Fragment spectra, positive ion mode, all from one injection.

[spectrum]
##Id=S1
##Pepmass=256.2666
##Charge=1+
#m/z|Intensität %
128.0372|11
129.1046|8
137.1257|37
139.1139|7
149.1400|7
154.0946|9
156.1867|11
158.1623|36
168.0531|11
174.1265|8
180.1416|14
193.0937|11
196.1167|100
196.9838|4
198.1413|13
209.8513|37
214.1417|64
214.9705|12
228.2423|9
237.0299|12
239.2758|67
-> Not annotated. RT = 87.5 min

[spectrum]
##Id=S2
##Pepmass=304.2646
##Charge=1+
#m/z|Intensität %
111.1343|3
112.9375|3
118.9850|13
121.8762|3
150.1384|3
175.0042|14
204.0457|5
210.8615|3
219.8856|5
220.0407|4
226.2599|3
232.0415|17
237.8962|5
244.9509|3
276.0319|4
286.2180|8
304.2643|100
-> Ion formula C18H35NNaO+; adduct and structure open. Another ion of the same compound would help confirm this. RT = 87.9 min

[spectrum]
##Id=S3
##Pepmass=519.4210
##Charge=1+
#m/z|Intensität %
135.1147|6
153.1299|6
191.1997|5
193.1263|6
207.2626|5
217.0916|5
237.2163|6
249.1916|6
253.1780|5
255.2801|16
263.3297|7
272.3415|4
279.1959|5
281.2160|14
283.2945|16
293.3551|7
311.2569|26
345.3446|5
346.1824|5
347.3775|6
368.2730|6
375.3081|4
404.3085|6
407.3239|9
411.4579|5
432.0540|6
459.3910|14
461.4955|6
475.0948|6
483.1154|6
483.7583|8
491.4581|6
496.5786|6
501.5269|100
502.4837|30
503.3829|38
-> Fragments with one fitting formula: 153.1299 C10H17O+, 135.1147 C5H15N2O2+. RT = 83.6 min

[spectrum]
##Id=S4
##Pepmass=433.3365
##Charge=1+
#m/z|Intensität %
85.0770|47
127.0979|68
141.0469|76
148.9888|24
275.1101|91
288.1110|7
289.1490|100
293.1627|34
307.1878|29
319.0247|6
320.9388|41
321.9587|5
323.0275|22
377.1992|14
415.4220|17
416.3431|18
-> Fragments with one fitting formula: 141.0469 C9H5N2+, 85.0770 C4H9N2+. RT = 83.1 min

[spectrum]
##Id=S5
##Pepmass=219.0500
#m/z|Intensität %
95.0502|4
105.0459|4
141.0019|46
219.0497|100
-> Likely Diphenylsulfone, O=S(=O)(c1ccccc1)c1ccccc1 or a close isomer (C12H10O2S, [M+H]+). Class: Benzene and substituted derivatives. RT = 82.9 min.
Annotated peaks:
  219.0497 C12H11O2S+ precursor
  141.0019 C6H5O2S+
  95.0502 C6H7O+
Structure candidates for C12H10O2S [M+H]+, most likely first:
  Diphenylsulfone, O=S(=O)(c1ccccc1)c1ccccc1 0.46
  other 0.54

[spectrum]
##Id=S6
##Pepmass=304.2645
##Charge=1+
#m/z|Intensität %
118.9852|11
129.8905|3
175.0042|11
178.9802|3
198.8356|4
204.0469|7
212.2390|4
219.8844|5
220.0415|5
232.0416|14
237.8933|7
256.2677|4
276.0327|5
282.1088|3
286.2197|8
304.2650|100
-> Ion formula C18H35NNaO+; adduct and structure open. Another ion of the same compound would help confirm this. RT = 85.7 min

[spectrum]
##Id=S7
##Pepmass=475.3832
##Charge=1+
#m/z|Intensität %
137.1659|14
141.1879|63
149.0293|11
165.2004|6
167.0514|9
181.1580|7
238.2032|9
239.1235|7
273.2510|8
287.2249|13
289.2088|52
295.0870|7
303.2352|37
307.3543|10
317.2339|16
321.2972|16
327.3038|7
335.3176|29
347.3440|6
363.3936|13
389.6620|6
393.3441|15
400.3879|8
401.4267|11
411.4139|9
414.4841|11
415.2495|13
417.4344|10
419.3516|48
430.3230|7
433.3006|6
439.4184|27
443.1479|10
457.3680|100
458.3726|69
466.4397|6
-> Best ion formula, uncertain: C30H51O4+. RT = 86.0 min

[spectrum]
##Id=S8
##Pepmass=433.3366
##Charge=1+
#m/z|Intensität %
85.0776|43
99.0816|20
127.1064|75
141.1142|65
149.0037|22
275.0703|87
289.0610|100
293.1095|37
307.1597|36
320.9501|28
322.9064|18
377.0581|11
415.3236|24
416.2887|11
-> Fragments with one fitting formula: 99.0816 C6H11O+, 85.0776 C4H9N2+. RT = 87.4 min

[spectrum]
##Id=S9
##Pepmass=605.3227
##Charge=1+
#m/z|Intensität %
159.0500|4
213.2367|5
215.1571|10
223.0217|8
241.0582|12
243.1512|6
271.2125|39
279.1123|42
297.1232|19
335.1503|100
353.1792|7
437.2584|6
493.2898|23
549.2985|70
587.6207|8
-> Ion formula C33H51O6P2+; adduct and structure open. This scan alone may not settle the call. RT = 85.8 min

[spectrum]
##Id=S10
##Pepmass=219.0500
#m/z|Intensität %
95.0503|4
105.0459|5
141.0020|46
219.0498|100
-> Likely Diphenylsulfone, O=S(=O)(c1ccccc1)c1ccccc1 or a close isomer (C12H10O2S, [M+H]+). Class: Benzene and substituted derivatives. RT = 84.1 min.
Annotated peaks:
  219.0498 C12H11O2S+ precursor
  141.0020 C6H5O2S+
  95.0503 C6H7O+
Structure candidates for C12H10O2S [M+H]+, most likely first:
  Diphenylsulfone, O=S(=O)(c1ccccc1)c1ccccc1 0.46
  other 0.54

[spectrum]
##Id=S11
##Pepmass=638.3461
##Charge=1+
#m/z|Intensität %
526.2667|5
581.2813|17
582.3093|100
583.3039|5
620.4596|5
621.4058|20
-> Best ion formula, uncertain: C33H54NO7P2+. Another ion of the same compound would help confirm this. RT = 85.0 min

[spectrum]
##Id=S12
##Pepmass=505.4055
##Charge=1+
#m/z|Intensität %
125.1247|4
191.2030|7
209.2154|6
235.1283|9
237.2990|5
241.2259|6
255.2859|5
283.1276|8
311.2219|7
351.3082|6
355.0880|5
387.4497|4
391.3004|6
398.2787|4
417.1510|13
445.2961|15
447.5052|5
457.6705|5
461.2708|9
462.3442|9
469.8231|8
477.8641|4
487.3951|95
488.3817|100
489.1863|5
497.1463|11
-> Tentative formulas, best first: C30H53N2O4+ (35% of fragment height). The first would be C30H52N2O4 as [M+H]+. Assuming C30H53N2O4+: peaks explained: 488.3817 C30H50NO4+, 487.3951 C30H51N2O3+, 391.3004 C23H39N2O3+. Losses from the precursor: NH3 to 488.3817, H2O to 487.3951. RT = 83.2 min

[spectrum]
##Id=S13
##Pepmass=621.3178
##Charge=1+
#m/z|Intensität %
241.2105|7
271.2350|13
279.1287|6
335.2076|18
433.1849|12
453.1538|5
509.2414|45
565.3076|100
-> Ion formula C33H51O7P2+; adduct and structure open. This scan alone may not settle the call. Some main peaks are unassigned, so the spectrum may be mixed. RT = 84.3 min

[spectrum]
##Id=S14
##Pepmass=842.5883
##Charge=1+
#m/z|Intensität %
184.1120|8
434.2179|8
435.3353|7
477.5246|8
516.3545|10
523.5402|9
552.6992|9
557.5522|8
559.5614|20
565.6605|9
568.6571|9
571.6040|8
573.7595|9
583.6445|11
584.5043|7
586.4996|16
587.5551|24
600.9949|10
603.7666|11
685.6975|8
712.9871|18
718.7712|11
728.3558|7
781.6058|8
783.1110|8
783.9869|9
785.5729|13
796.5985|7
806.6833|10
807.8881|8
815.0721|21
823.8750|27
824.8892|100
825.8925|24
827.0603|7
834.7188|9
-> Best ion formula, uncertain: C50H76N5O6+. Another ion of the same compound would help confirm this. RT = 85.1 min

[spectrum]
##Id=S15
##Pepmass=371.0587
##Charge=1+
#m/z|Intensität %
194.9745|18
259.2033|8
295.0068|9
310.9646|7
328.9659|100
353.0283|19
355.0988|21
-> Reads as metal adduct ion. This scan alone may not settle the call. RT = 82.6 min

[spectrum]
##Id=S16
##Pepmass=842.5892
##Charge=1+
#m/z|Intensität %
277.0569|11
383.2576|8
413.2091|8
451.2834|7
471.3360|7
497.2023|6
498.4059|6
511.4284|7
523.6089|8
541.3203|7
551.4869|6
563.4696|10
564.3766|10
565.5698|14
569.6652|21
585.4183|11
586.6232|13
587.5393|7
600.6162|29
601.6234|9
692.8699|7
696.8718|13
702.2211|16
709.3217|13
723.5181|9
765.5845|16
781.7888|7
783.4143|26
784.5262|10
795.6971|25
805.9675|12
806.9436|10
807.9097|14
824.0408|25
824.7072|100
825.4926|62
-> Best ion formula, uncertain: C50H76N5O6+. Another ion of the same compound would help confirm this. Some main peaks are unassigned, so the spectrum may be mixed. RT = 83.0 min

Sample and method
Source: Mus musculus
Mass spectrometer: LTQ Orbitrap Velos
Preparation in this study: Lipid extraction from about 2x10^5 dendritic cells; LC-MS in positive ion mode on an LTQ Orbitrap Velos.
Treatment: mock inoculum
Time: 24 h
Material: dendritic cells
Method: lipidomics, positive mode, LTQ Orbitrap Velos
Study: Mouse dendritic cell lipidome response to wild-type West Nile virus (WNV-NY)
